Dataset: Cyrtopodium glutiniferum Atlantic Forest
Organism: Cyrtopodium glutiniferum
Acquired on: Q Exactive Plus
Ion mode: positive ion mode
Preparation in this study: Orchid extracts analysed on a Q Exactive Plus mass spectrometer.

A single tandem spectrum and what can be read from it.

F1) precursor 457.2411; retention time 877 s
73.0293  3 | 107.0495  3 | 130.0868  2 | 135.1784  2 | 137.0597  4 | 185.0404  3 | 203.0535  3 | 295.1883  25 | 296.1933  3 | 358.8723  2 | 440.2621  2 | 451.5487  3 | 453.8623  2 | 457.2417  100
Tentative composition C21H38NaO9+. This scan alone may not settle the call. Confidence 0.72.
Assigned peaks: m/z 73.0293 C3H5O2+; m/z 107.0495 C7H7O+; m/z 137.0597 C8H9O2+; m/z 203.0535 C6H12NaO6+; m/z 295.1883 C15H28NaO4+; m/z 457.2417 C21H38NaO9+ (precursor)
